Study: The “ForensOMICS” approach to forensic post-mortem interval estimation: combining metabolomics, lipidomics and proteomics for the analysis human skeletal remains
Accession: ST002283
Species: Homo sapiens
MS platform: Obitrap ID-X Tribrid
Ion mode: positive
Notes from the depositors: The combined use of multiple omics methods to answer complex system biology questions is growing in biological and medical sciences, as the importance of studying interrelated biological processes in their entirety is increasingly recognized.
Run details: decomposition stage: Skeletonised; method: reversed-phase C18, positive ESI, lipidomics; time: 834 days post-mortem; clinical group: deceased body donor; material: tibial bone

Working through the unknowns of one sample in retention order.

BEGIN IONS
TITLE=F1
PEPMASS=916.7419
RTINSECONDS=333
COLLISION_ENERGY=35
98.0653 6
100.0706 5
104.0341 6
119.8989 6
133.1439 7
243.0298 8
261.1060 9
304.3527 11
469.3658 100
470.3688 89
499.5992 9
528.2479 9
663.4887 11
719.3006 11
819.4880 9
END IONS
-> Tentative composition C58H100NaO6+. The selected precursor is its M+1 isotope peak.

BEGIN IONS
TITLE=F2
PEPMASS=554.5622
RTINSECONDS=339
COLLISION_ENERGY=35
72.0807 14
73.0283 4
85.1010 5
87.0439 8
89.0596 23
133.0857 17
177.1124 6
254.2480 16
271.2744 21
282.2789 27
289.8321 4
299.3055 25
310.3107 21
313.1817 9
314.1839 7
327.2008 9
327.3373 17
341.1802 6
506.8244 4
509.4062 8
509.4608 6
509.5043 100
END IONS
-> Losses from the precursor: C2H7N to 509.5043. Fragments with one fitting formula: 89.0596 C4H9O2+, 87.0439 C4H7O2+, 85.1010 C6H13+, 72.0807 C4H10N+. Often a marker: 89.0596 (polyethylene glycol unit); isomers are possible. The spectrum may be mixed.

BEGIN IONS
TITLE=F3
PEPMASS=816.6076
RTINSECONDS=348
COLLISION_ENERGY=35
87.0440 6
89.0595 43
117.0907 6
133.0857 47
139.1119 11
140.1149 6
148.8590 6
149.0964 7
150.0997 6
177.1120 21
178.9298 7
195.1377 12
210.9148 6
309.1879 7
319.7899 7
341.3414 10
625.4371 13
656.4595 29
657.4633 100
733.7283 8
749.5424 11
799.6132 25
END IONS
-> Fragments with one fitting formula: 149.0964 C10H13O+, 139.1119 C9H15O+, 117.0907 C6H13O2+, 89.0595 C4H9O2+, 87.0440 C4H7O2+. Often a marker: 89.0595 (polyethylene glycol unit); isomers are possible.

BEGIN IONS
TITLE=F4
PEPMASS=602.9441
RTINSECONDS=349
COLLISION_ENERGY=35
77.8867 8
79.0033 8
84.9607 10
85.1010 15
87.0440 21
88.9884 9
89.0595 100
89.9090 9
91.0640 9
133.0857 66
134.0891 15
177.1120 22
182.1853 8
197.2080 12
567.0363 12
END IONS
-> Fragments with one fitting formula: 89.0595 C4H9O2+, 87.0440 C4H7O2+, 85.1010 C6H13+. Often a marker: 89.0595 (polyethylene glycol unit); isomers are possible. The spectrum may be mixed.

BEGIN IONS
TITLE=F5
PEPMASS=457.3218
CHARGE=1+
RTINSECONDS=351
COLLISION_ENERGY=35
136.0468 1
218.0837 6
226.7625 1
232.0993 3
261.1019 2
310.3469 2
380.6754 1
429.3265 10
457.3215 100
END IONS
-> Losses from the precursor: CO to 429.3265. Formula candidates: C31H41N2O+, score 0.58. Top candidate: [M+H]+ of C31H40N2O. If C31H41N2O+: peaks explained: 429.3265 C30H41N2+, 261.1019 C17H13N2O+.

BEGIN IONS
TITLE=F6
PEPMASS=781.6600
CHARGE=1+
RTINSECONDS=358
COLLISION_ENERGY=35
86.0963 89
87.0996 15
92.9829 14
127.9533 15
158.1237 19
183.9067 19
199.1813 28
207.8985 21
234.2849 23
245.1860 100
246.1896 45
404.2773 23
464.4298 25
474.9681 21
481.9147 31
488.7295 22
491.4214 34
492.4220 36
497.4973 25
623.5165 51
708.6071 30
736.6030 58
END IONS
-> Losses from the precursor: C2H7N to 736.6030. Fragments with one fitting formula: 86.0963 C5H12N+. Often a marker: 86.0963 (leucine or isoleucine immonium); isomers are possible.

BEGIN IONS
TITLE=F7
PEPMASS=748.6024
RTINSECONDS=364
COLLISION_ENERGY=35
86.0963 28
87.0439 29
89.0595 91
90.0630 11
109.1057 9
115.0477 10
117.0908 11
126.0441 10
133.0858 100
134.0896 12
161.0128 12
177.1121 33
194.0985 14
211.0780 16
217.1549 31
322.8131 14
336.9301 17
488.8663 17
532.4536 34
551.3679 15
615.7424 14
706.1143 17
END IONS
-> Fragments with one fitting formula: 117.0908 C6H13O2+, 89.0595 C4H9O2+, 87.0439 C4H7O2+, 86.0963 C5H12N+. Often a marker: 89.0595 (polyethylene glycol unit), 86.0963 (leucine or isoleucine immonium); isomers are possible. The spectrum may be mixed.

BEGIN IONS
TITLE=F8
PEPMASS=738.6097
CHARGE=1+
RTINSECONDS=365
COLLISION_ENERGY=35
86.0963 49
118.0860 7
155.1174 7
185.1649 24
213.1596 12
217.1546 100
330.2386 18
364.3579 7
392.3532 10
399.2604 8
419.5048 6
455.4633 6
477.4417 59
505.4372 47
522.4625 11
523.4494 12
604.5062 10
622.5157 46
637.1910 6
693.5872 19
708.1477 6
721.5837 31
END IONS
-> Tentative composition C39H85N3O7P+. This ion alone may not settle the call. Confidence 0.68.
Peak formulas, by exact mass: 86.0963 C5H12N+; 118.0860 C5H12NO2+; 155.1174 C8H15N2O+; 185.1649 C10H21N2O+; 213.1596 C11H21N2O2+; 217.1546 C10H21N2O3+; 330.2386 C16H32N3O4+; 364.3579 C24H46NO+; 392.3532 C25H46NO2+; 399.2604 C17H40N2O6P+; 477.4417 C28H62O3P+; 505.4372 C29H62O4P+; 522.4625 C29H65NO4P+; 523.4494 C29H64O5P+; 604.5062 C34H71NO5P+; 622.5157 C34H73NO6P+; 693.5872 C38H82N2O6P+ (CH3NO lost); 721.5837 C39H82N2O7P+ (NH3 lost)

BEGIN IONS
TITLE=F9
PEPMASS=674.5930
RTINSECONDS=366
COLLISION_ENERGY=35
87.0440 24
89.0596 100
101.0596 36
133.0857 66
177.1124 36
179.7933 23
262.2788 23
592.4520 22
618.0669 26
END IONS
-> Fragments with one fitting formula: 101.0596 C5H9O2+, 89.0596 C4H9O2+, 87.0440 C4H7O2+. Often a marker: 89.0596 (polyethylene glycol unit); isomers are possible. The spectrum may be mixed.

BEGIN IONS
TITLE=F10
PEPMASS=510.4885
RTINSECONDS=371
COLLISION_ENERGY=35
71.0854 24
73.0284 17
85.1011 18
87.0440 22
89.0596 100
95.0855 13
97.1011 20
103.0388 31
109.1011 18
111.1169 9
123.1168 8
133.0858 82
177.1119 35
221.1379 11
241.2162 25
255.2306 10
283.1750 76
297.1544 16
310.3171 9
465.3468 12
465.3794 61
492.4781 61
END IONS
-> Tentative composition C32H64NO3+. Confidence 0.61. The spectrum may be mixed.
Peak formulas, by exact mass: 71.0854 C5H11+; 73.0284 C3H5O2+; 85.1011 C6H13+; 87.0440 C4H7O2+; 95.0855 C7H11+; 97.1011 C7H13+; 103.0388 C4H7O3+; 109.1011 C8H13+; 111.1169 C8H15+; 123.1168 C9H15+; 241.2162 C15H29O2+; 255.2306 C16H31O2+; 492.4781 C32H62NO2+ (H2O lost)
Candidates for C32H63NO3 [M+H]+, with the chance of each: N-myristoyl-3-ketodihydrosphingosine, CCCCCCCCCCCCCCCC(=O)C(CO)NC(=O)CCCCCCCCCCCCC (0.18); other (0.82)

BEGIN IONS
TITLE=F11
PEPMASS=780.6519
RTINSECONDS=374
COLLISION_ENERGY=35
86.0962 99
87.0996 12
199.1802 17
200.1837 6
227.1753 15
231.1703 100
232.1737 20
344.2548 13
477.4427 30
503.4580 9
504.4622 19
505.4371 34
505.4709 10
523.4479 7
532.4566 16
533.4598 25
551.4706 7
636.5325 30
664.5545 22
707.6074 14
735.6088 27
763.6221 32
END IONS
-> Tentative composition C44H84N5O6+. The selected precursor is its M+2 isotope peak. Confidence 0.62.

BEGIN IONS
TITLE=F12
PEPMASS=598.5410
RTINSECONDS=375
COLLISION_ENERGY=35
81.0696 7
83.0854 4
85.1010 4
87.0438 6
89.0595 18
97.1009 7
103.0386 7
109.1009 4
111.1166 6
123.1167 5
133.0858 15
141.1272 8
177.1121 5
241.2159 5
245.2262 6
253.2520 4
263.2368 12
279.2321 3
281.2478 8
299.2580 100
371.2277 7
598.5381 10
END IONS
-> Ion C36H72NO5+, likely [M+NH4]+ of C36H68O5; structure open. Class: Glycerolipids. Confidence 0.80. The spectrum may be mixed.
Peak formulas, by exact mass: 81.0696 C6H9+; 83.0854 C6H11+; 85.1010 C6H13+; 87.0438 C4H7O2+; 97.1009 C7H13+; 103.0386 C4H7O3+; 111.1166 C8H15+; 123.1167 C9H15+; 141.1272 C9H17O+; 241.2159 C15H29O2+; 245.2262 C18H29+; 263.2368 C18H31O+; 281.2478 C18H33O2+; 299.2580 C18H35O3+; 598.5381 C36H72NO5+ (precursor)

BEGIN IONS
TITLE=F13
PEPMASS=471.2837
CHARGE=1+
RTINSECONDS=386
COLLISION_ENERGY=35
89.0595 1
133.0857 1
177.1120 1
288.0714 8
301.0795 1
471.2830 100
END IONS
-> Fragments with one fitting formula: 89.0595 C4H9O2+. Often a marker: 89.0595 (polyethylene glycol unit); isomers are possible.

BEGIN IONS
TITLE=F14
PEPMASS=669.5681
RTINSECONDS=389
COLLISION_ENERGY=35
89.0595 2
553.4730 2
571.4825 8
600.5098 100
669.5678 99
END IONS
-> Formula candidates: C39H78N2O4P+, score 0.16; C41H73N4O3+, score 0.15.

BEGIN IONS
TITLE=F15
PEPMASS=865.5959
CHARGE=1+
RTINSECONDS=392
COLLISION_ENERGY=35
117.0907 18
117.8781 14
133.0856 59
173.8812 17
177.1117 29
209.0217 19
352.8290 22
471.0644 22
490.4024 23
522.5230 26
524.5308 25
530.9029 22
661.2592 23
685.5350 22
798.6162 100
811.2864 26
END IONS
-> Fragments with one fitting formula: 117.0907 C6H13O2+. The spectrum may be mixed.

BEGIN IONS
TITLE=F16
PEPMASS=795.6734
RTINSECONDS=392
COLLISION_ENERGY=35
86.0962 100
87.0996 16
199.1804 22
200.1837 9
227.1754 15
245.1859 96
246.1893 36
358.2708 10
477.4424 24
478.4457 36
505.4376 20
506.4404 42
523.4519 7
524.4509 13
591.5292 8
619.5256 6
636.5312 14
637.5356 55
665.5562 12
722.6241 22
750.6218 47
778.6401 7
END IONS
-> Fragments with one fitting formula: 86.0962 C5H12N+. Often a marker: 86.0962 (leucine or isoleucine immonium); isomers are possible.

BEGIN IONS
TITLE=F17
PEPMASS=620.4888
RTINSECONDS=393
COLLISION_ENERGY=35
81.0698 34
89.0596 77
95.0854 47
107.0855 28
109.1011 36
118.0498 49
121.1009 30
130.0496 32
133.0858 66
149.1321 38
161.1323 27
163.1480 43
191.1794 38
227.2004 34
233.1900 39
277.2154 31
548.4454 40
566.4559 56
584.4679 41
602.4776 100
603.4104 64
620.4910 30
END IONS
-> Tentative composition C37H66NO6+. Confidence 0.88.
Peak formulas, by exact mass: 81.0698 C6H9+; 95.0854 C7H11+; 107.0855 C8H11+; 109.1011 C8H13+; 118.0498 C4H8NO3+; 121.1009 C9H13+; 130.0496 C5H8NO3+; 149.1321 C11H17+; 161.1323 C12H17+; 163.1480 C12H19+; 191.1794 C14H23+; 227.2004 C14H27O2+; 233.1900 C16H25O+; 277.2154 C18H29O2+; 548.4454 C37H58NO2+ (H8O4 lost); 566.4559 C37H60NO3+ (3 H2O lost); 584.4679 C37H62NO4+ (2 H2O lost); 602.4776 C37H64NO5+ (H2O lost); 620.4910 C37H66NO6+ (precursor)

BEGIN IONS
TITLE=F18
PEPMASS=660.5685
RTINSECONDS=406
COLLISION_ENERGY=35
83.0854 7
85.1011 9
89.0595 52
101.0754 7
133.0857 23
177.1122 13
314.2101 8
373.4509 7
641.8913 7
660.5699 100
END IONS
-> Fragments with one fitting formula: 89.0595 C4H9O2+, 85.1011 C6H13+, 83.0854 C6H11+. Often a marker: 89.0595 (polyethylene glycol unit); isomers are possible. The spectrum may be mixed.

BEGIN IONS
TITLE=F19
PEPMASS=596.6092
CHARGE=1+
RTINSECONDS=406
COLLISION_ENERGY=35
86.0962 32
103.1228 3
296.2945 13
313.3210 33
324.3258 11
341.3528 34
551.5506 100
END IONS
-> Losses from the precursor: C2H7N to 551.5506. Formula candidates: C37H78N3O2+, score 0.52. If C37H78N3O2+: assigned ions: 551.5506 C35H71N2O2+, 341.3528 C21H45N2O+, 324.3258 C21H42NO+, 313.3210 C19H41N2O+, 296.2945 C19H38NO+, 86.0962 C5H12N+.

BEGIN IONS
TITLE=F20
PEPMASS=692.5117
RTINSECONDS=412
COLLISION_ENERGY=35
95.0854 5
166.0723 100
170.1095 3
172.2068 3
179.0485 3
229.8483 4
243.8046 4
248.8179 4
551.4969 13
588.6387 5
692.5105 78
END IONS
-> Fragments with one fitting formula: 166.0723 C6H8N5O+, 95.0854 C7H11+.

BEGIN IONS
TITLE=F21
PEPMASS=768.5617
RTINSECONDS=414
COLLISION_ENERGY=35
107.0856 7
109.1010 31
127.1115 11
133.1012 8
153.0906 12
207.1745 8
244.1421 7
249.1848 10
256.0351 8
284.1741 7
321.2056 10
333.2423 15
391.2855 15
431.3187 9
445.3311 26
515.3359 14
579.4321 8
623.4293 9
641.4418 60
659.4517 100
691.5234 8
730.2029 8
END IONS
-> Fragments with one fitting formula: 127.1115 C8H15O+, 109.1010 C8H13+, 107.0856 C8H11+.

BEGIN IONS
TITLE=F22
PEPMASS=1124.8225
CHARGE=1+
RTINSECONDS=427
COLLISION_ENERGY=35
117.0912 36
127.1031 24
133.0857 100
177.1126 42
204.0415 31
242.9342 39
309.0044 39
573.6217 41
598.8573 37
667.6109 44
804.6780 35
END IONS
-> Fragments with one fitting formula: 117.0912 C6H13O2+.
